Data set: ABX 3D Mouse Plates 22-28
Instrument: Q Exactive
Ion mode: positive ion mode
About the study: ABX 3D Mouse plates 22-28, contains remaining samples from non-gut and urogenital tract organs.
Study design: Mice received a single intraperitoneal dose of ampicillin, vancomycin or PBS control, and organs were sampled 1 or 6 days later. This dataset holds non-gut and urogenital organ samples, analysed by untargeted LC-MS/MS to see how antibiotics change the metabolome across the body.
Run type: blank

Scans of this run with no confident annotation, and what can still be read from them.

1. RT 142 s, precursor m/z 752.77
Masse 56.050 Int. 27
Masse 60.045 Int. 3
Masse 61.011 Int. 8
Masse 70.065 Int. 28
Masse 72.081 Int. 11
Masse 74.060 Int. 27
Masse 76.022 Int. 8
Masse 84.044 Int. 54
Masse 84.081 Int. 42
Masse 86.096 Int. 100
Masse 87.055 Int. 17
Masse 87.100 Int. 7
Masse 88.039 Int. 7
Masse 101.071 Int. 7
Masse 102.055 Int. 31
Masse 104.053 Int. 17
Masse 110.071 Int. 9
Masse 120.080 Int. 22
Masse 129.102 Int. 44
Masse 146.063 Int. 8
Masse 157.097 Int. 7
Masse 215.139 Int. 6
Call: Fragments with one fitting formula: 120.080 C8H10N+, 102.055 C4H8NO2+, 101.071 C4H9N2O+, 88.039 C3H6NO2+, 87.055 C3H7N2O+, 86.096 C5H12N+, 84.081 C5H10N+, 84.044 C4H6NO+, 74.060 C3H8NO+, 72.081 C4H10N+, 70.065 C4H8N+, 56.050 C3H6N+. Commonly read as 120.080 (phenylalanine immonium), 86.096 (leucine or isoleucine immonium), 84.081 (lysine or pipecolate immonium), though other structures fit. Formula: undetermined. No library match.

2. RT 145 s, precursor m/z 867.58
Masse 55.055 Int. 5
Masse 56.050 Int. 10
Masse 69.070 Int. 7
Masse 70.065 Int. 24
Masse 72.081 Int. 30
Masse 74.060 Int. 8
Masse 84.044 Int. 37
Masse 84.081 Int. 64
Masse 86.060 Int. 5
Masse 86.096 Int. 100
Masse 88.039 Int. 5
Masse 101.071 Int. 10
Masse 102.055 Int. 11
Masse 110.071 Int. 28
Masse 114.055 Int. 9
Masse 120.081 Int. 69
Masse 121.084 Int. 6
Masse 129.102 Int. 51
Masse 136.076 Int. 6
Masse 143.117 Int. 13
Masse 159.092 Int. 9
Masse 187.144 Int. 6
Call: Fragments with one fitting formula: 159.092 C10H11N2+, 120.081 C8H10N+, 114.055 C5H8NO2+, 102.055 C4H8NO2+, 101.071 C4H9N2O+, 88.039 C3H6NO2+, 86.096 C5H12N+, 86.060 C4H8NO+, 84.081 C5H10N+, 84.044 C4H6NO+, 74.060 C3H8NO+, 72.081 C4H10N+, 70.065 C4H8N+, 69.070 C5H9+, 56.050 C3H6N+, 55.055 C4H7+. Commonly read as 120.081 (phenylalanine immonium), 86.096 (leucine or isoleucine immonium), 84.081 (lysine or pipecolate immonium), though other structures fit. Formula: undetermined. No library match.

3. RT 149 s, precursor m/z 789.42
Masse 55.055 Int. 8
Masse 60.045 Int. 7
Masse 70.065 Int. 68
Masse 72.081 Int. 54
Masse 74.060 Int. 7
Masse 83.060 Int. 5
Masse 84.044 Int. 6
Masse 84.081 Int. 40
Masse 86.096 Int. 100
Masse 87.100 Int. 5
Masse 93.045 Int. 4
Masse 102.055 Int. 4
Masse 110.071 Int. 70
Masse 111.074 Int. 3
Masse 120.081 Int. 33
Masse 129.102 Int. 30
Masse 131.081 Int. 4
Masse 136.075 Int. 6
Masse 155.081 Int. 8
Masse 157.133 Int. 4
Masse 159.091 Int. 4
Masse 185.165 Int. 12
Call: Fragments with one fitting formula: 120.081 C8H10N+, 110.071 C5H8N3+, 86.096 C5H12N+, 84.081 C5H10N+, 84.044 C4H6NO+, 83.060 C4H7N2+, 74.060 C3H8NO+, 72.081 C4H10N+, 70.065 C4H8N+, 60.045 C2H6NO+, 55.055 C4H7+. Commonly read as 120.081 (phenylalanine immonium), 110.071 (histidine immonium), 86.096 (leucine or isoleucine immonium), though other structures fit. Formula: undetermined. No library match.

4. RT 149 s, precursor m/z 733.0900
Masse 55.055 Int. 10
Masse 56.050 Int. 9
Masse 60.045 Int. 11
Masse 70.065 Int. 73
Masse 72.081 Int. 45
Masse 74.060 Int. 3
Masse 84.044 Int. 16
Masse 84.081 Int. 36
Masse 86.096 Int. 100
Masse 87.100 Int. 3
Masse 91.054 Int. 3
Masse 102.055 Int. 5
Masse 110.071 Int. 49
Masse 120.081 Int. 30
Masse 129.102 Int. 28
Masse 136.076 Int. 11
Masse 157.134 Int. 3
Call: Fragments with one fitting formula: 120.081 C8H10N+, 102.055 C4H8NO2+, 86.096 C5H12N+, 84.081 C5H10N+, 84.044 C4H6NO+, 72.081 C4H10N+, 70.065 C4H8N+, 60.045 C2H6NO+, 56.050 C3H6N+, 55.055 C4H7+. Commonly read as 120.081 (phenylalanine immonium), 86.096 (leucine or isoleucine immonium), 84.081 (lysine or pipecolate immonium), though other structures fit. Formula: undetermined. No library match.

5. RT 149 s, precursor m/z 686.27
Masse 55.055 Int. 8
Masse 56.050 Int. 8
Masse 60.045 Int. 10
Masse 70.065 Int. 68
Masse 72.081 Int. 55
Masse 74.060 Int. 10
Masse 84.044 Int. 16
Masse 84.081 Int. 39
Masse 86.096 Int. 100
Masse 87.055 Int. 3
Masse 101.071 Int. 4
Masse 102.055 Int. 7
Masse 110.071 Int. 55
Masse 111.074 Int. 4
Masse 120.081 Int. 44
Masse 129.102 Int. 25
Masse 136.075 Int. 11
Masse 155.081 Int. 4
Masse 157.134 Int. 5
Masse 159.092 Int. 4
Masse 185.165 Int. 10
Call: Fragments with one fitting formula: 120.081 C8H10N+, 102.055 C4H8NO2+, 86.096 C5H12N+, 84.081 C5H10N+, 84.044 C4H6NO+, 74.060 C3H8NO+, 72.081 C4H10N+, 70.065 C4H8N+, 60.045 C2H6NO+, 56.050 C3H6N+, 55.055 C4H7+. Commonly read as 120.081 (phenylalanine immonium), 86.096 (leucine or isoleucine immonium), 84.081 (lysine or pipecolate immonium), though other structures fit. Formula: undetermined. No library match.

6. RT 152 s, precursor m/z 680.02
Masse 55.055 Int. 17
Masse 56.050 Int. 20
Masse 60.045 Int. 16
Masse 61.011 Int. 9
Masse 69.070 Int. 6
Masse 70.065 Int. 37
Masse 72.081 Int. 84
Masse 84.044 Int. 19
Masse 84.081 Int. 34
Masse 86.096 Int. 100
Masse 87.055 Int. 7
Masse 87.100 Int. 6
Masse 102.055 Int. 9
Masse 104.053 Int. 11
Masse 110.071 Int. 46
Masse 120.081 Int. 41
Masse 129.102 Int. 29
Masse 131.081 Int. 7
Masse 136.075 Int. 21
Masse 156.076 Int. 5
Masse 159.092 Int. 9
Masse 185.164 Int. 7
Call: Fragments with one fitting formula: 159.092 C10H11N2+, 131.081 C5H11N2O2+, 120.081 C8H10N+, 110.071 C5H8N3+, 102.055 C4H8NO2+, 87.055 C3H7N2O+, 86.096 C5H12N+, 84.081 C5H10N+, 84.044 C4H6NO+, 72.081 C4H10N+, 70.065 C4H8N+, 69.070 C5H9+, 60.045 C2H6NO+, 56.050 C3H6N+, 55.055 C4H7+. Commonly read as 120.081 (phenylalanine immonium), 110.071 (histidine immonium), 86.096 (leucine or isoleucine immonium), though other structures fit. Formula: undetermined. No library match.

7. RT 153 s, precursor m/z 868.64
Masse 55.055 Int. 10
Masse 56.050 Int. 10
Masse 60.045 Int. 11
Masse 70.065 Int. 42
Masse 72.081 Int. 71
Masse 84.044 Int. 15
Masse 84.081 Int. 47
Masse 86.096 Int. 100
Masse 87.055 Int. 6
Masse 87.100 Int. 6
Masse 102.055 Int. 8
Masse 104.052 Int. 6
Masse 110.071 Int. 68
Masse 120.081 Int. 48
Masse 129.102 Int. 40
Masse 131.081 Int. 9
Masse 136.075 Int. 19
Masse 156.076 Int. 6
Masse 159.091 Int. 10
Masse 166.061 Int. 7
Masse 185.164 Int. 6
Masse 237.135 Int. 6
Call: Fragments with one fitting formula: 159.091 C10H11N2+, 156.076 C6H10N3O2+, 131.081 C5H11N2O2+, 120.081 C8H10N+, 110.071 C5H8N3+, 102.055 C4H8NO2+, 87.055 C3H7N2O+, 86.096 C5H12N+, 84.081 C5H10N+, 84.044 C4H6NO+, 72.081 C4H10N+, 70.065 C4H8N+, 60.045 C2H6NO+, 56.050 C3H6N+, 55.055 C4H7+. Commonly read as 120.081 (phenylalanine immonium), 110.071 (histidine immonium), 86.096 (leucine or isoleucine immonium), though other structures fit. Formula: undetermined. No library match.

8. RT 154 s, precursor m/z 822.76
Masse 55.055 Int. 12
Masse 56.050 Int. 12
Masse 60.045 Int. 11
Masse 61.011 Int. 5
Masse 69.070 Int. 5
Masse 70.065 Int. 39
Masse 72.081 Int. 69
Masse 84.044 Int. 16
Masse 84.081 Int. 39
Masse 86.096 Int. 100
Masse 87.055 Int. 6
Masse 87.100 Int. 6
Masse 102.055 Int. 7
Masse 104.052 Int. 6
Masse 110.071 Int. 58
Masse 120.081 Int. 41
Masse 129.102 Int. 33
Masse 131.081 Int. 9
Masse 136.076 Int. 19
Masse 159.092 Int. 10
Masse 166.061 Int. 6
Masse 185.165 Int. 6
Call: Fragments with one fitting formula: 159.092 C10H11N2+, 131.081 C5H11N2O2+, 120.081 C8H10N+, 102.055 C4H8NO2+, 87.055 C3H7N2O+, 86.096 C5H12N+, 84.081 C5H10N+, 84.044 C4H6NO+, 72.081 C4H10N+, 70.065 C4H8N+, 69.070 C5H9+, 60.045 C2H6NO+, 56.050 C3H6N+, 55.055 C4H7+. Commonly read as 120.081 (phenylalanine immonium), 86.096 (leucine or isoleucine immonium), 84.081 (lysine or pipecolate immonium), though other structures fit. Formula: undetermined. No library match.

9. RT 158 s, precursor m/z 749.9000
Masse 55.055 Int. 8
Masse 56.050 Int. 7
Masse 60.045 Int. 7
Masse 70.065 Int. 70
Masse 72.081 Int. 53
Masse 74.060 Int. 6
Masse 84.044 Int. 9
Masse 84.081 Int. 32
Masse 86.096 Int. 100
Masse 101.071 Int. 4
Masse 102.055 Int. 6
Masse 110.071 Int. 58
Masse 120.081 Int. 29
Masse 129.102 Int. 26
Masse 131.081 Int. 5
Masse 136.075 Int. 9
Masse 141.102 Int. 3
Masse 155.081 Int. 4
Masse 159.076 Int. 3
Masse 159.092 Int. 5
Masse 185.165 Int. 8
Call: Fragments with one fitting formula: 131.081 C5H11N2O2+, 120.081 C8H10N+, 102.055 C4H8NO2+, 86.096 C5H12N+, 84.081 C5H10N+, 84.044 C4H6NO+, 74.060 C3H8NO+, 72.081 C4H10N+, 70.065 C4H8N+, 60.045 C2H6NO+, 56.050 C3H6N+, 55.055 C4H7+. Commonly read as 120.081 (phenylalanine immonium), 86.096 (leucine or isoleucine immonium), 84.081 (lysine or pipecolate immonium), though other structures fit. Formula: undetermined. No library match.

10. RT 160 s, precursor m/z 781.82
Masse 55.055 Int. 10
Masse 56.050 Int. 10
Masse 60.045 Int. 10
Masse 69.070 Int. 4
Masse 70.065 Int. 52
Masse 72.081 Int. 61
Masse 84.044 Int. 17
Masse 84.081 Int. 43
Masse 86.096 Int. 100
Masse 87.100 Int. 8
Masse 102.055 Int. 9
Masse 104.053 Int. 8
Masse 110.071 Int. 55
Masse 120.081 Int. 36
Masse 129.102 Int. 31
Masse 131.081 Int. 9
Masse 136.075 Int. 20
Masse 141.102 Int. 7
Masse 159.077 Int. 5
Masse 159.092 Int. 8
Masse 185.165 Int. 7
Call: Fragments with one fitting formula: 159.092 C10H11N2+, 131.081 C5H11N2O2+, 120.081 C8H10N+, 110.071 C5H8N3+, 102.055 C4H8NO2+, 86.096 C5H12N+, 84.081 C5H10N+, 84.044 C4H6NO+, 72.081 C4H10N+, 70.065 C4H8N+, 60.045 C2H6NO+, 56.050 C3H6N+, 55.055 C4H7+. Commonly read as 120.081 (phenylalanine immonium), 110.071 (histidine immonium), 86.096 (leucine or isoleucine immonium), though other structures fit. Formula: undetermined. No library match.

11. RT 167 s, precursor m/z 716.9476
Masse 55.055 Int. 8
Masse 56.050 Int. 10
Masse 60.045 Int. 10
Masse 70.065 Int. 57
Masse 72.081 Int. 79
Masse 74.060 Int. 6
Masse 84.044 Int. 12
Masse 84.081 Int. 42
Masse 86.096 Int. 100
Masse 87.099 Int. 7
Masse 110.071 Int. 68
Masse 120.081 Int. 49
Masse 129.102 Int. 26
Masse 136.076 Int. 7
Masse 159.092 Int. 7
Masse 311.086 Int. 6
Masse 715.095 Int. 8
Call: Fragments with one fitting formula: 159.092 C10H11N2+, 136.076 C8H10NO+, 120.081 C8H10N+, 86.096 C5H12N+, 84.081 C5H10N+, 84.044 C4H6NO+, 74.060 C3H8NO+, 72.081 C4H10N+, 70.065 C4H8N+, 60.045 C2H6NO+, 56.050 C3H6N+, 55.055 C4H7+. Commonly read as 120.081 (phenylalanine immonium), 86.096 (leucine or isoleucine immonium), 84.081 (lysine or pipecolate immonium), though other structures fit. Formula: undetermined. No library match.

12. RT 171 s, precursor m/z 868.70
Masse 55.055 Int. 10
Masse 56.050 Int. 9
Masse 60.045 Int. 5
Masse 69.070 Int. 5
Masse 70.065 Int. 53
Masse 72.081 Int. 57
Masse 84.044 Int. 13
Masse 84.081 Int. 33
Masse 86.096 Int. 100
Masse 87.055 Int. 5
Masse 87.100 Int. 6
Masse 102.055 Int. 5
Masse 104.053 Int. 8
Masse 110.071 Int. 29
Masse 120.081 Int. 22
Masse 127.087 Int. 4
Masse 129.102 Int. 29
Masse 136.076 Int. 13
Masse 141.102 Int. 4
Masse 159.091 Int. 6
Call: Fragments with one fitting formula: 159.091 C10H11N2+, 120.081 C8H10N+, 102.055 C4H8NO2+, 86.096 C5H12N+, 84.081 C5H10N+, 84.044 C4H6NO+, 72.081 C4H10N+, 70.065 C4H8N+, 69.070 C5H9+, 56.050 C3H6N+, 55.055 C4H7+. Commonly read as 120.081 (phenylalanine immonium), 84.081 (lysine or pipecolate immonium), 70.065 (proline immonium), though other structures fit. Formula: undetermined. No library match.

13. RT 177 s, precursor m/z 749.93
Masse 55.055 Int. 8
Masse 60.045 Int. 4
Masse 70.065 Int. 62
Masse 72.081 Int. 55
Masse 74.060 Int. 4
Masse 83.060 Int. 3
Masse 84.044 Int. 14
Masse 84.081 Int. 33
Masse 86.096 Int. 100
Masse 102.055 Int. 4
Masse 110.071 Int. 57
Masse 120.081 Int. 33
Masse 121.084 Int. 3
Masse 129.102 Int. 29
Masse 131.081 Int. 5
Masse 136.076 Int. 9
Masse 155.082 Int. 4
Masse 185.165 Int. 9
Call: Fragments with one fitting formula: 120.081 C8H10N+, 86.096 C5H12N+, 84.081 C5H10N+, 84.044 C4H6NO+, 72.081 C4H10N+, 70.065 C4H8N+, 55.055 C4H7+. Commonly read as 120.081 (phenylalanine immonium), 86.096 (leucine or isoleucine immonium), 84.081 (lysine or pipecolate immonium), though other structures fit. Formula: undetermined. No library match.

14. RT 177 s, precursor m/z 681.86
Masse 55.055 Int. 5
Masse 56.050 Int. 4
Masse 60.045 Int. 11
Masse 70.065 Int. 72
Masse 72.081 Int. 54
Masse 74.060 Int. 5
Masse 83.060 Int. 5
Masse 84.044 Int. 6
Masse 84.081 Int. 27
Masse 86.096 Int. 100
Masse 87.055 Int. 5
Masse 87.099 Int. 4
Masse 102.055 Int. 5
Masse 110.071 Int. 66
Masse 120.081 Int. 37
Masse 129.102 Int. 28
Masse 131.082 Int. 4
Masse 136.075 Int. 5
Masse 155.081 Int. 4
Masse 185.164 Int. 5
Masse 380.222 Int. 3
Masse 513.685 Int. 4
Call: Fragments with one fitting formula: 120.081 C8H10N+, 86.096 C5H12N+, 84.081 C5H10N+, 84.044 C4H6NO+, 83.060 C4H7N2+, 72.081 C4H10N+, 70.065 C4H8N+, 60.045 C2H6NO+, 55.055 C4H7+. Commonly read as 120.081 (phenylalanine immonium), 86.096 (leucine or isoleucine immonium), 84.081 (lysine or pipecolate immonium), though other structures fit. Formula: undetermined. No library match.

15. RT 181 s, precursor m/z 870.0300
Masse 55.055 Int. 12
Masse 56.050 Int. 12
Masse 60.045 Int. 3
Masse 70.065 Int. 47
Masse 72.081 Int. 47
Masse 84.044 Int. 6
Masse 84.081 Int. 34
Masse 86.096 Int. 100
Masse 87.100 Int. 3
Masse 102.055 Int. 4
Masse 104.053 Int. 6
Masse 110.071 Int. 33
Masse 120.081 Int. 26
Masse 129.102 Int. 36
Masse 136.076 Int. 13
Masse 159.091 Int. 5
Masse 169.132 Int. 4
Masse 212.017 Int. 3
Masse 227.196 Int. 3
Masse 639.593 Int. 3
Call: Fragments with one fitting formula: 159.091 C10H11N2+, 120.081 C8H10N+, 86.096 C5H12N+, 84.081 C5H10N+, 84.044 C4H6NO+, 72.081 C4H10N+, 70.065 C4H8N+, 56.050 C3H6N+, 55.055 C4H7+. Commonly read as 120.081 (phenylalanine immonium), 86.096 (leucine or isoleucine immonium), 84.081 (lysine or pipecolate immonium), though other structures fit. Formula: undetermined. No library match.

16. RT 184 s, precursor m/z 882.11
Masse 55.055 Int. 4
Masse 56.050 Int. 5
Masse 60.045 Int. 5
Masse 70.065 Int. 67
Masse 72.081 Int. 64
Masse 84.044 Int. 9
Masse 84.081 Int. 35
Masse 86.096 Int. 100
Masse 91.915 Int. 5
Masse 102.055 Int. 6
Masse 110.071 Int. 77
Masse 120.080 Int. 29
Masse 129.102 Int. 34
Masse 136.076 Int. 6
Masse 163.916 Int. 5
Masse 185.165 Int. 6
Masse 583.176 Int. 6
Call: Fragments with one fitting formula: 136.076 C8H10NO+, 120.080 C8H10N+, 110.071 C5H8N3+, 102.055 C4H8NO2+, 86.096 C5H12N+, 84.081 C5H10N+, 84.044 C4H6NO+, 72.081 C4H10N+, 70.065 C4H8N+. Commonly read as 120.080 (phenylalanine immonium), 110.071 (histidine immonium), 86.096 (leucine or isoleucine immonium), though other structures fit. Formula: undetermined. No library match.

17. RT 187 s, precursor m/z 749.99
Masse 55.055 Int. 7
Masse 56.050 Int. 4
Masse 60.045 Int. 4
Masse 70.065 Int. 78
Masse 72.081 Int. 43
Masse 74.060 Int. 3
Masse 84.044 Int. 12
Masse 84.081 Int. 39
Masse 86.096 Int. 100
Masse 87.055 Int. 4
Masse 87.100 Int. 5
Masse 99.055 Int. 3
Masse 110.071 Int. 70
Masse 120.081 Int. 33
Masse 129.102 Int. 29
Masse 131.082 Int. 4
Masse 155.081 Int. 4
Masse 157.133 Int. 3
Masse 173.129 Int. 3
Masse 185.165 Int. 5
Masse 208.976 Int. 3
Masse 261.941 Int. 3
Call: Fragments with one fitting formula: 120.081 C8H10N+, 86.096 C5H12N+, 84.081 C5H10N+, 84.044 C4H6NO+, 72.081 C4H10N+, 70.065 C4H8N+, 55.055 C4H7+. Commonly read as 120.081 (phenylalanine immonium), 86.096 (leucine or isoleucine immonium), 84.081 (lysine or pipecolate immonium), though other structures fit. Formula: undetermined. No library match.

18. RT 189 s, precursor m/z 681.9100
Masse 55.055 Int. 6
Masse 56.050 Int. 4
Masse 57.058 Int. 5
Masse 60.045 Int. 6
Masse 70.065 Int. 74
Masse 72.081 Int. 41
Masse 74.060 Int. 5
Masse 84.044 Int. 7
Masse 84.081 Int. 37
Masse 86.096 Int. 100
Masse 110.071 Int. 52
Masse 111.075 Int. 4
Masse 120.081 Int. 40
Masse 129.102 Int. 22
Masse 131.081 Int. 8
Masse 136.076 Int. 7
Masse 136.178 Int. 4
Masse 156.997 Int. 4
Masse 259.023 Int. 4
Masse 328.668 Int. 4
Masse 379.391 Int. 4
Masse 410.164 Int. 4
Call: Fragments with one fitting formula: 131.081 C5H11N2O2+, 120.081 C8H10N+, 86.096 C5H12N+, 84.081 C5H10N+, 84.044 C4H6NO+, 72.081 C4H10N+, 70.065 C4H8N+, 60.045 C2H6NO+, 55.055 C4H7+. Commonly read as 120.081 (phenylalanine immonium), 86.096 (leucine or isoleucine immonium), 84.081 (lysine or pipecolate immonium), though other structures fit. Formula: undetermined. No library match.

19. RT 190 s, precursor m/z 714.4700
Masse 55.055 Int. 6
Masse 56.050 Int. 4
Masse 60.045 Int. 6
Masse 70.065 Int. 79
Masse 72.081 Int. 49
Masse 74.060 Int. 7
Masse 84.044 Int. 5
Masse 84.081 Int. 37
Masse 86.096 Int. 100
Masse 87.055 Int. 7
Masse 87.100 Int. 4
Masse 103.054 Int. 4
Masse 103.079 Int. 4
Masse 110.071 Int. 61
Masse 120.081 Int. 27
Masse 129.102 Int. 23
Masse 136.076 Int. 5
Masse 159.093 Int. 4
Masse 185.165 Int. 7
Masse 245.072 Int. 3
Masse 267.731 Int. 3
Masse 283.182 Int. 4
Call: Fragments with one fitting formula: 136.076 C8H10NO+, 120.081 C8H10N+, 87.055 C3H7N2O+, 86.096 C5H12N+, 84.081 C5H10N+, 84.044 C4H6NO+, 74.060 C3H8NO+, 72.081 C4H10N+, 70.065 C4H8N+, 60.045 C2H6NO+, 55.055 C4H7+. Commonly read as 120.081 (phenylalanine immonium), 86.096 (leucine or isoleucine immonium), 84.081 (lysine or pipecolate immonium), though other structures fit. Formula: undetermined. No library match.

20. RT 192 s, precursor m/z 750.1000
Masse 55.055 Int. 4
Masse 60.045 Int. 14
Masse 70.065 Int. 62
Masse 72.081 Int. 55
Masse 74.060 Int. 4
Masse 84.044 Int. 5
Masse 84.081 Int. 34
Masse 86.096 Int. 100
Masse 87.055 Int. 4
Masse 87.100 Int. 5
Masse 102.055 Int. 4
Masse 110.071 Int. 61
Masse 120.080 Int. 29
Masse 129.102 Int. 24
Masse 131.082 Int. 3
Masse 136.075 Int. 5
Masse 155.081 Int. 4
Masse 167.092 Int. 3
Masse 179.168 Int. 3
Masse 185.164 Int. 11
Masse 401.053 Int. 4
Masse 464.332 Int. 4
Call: Fragments with one fitting formula: 120.080 C8H10N+, 86.096 C5H12N+, 84.081 C5H10N+, 84.044 C4H6NO+, 72.081 C4H10N+, 70.065 C4H8N+, 60.045 C2H6NO+. Commonly read as 120.080 (phenylalanine immonium), 86.096 (leucine or isoleucine immonium), 84.081 (lysine or pipecolate immonium), though other structures fit. Formula: undetermined. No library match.

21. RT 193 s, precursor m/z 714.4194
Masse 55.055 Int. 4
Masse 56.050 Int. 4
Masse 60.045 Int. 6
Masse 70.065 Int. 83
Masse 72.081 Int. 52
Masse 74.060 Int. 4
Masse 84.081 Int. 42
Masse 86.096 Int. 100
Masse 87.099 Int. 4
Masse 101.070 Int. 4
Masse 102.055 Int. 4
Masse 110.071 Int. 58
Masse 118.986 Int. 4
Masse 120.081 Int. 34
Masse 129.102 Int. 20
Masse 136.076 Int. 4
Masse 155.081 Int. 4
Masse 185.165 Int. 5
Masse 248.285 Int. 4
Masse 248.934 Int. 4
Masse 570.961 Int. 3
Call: Fragments with one fitting formula: 120.081 C8H10N+, 110.071 C5H8N3+, 86.096 C5H12N+, 84.081 C5H10N+, 72.081 C4H10N+, 70.065 C4H8N+, 60.045 C2H6NO+. Commonly read as 120.081 (phenylalanine immonium), 110.071 (histidine immonium), 86.096 (leucine or isoleucine immonium), though other structures fit. Formula: undetermined. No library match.

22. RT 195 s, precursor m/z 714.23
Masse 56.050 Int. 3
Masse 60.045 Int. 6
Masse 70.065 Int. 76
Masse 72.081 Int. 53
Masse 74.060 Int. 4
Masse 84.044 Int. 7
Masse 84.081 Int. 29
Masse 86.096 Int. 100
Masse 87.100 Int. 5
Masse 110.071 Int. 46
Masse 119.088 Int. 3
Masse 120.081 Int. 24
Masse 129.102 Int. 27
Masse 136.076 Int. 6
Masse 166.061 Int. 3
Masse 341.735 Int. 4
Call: Fragments with one fitting formula: 120.081 C8H10N+, 110.071 C5H8N3+, 86.096 C5H12N+, 84.081 C5H10N+, 84.044 C4H6NO+, 72.081 C4H10N+, 70.065 C4H8N+, 60.045 C2H6NO+. Commonly read as 120.081 (phenylalanine immonium), 110.071 (histidine immonium), 86.096 (leucine or isoleucine immonium), though other structures fit. Formula: undetermined. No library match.
